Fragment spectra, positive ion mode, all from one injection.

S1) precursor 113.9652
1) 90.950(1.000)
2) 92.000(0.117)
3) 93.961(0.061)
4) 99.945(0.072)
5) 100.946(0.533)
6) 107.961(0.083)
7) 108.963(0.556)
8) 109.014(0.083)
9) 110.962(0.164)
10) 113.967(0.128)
Likely iron adduct ion: FeC2H4NO+. Confidence 0.96. Observed at 9.3 min.

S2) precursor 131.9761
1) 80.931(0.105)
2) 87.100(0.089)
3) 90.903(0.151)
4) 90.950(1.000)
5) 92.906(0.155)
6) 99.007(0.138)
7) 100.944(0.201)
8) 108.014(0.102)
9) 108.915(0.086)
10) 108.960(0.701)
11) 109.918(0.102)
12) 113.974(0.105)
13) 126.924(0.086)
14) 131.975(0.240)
Reads as inorganic or metal-containing ion. This scan alone may not settle the call. Confidence 0.78. Observed at 9.4 min.

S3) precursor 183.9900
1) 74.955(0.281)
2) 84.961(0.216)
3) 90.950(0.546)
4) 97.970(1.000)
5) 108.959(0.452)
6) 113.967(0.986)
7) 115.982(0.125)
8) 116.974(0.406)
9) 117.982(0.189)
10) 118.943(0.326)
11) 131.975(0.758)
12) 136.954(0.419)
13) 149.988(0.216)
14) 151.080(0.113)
Reads as inorganic or metal-containing ion. Confidence 0.80. Observed at 9.5 min.

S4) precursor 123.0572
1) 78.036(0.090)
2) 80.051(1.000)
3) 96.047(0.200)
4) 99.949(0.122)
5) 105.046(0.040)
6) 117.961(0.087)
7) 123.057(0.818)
Mass differences fit HCN to 96.047, HNCO to 80.051. Small ions: 80.051 C5H6N+. Observed at 9.6 min.

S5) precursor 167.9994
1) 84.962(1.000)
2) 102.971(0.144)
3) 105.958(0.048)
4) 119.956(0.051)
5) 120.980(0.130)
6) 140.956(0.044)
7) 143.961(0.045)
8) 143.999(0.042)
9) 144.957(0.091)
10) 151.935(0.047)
Reads as inorganic or metal-containing ion. Confidence 0.80. Observed at 9.7 min.

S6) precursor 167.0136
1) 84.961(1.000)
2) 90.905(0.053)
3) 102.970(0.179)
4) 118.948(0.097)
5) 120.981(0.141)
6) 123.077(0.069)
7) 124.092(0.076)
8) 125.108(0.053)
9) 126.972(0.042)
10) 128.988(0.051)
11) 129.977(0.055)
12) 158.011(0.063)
Reads as inorganic or metal-containing ion. Confidence 0.80. Observed at 9.7 min.

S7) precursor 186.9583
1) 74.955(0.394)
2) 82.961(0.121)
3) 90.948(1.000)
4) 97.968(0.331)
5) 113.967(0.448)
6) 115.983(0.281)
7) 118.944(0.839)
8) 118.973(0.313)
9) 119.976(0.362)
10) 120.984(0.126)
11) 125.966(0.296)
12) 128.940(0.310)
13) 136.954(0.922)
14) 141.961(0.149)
Reads as inorganic or metal-containing ion. Confidence 0.80. Observed at 9.8 min.

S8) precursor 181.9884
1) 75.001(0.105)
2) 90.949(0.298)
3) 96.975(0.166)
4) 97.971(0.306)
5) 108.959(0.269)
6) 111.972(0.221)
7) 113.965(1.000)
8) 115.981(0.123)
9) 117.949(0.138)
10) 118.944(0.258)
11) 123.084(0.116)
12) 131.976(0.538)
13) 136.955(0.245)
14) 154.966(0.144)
Reads as inorganic or metal-containing ion. Confidence 0.80. Observed at 9.8 min.

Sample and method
Organism: Mus musculus
Mass spectrometer: maXis
Material: heart tissue
Health: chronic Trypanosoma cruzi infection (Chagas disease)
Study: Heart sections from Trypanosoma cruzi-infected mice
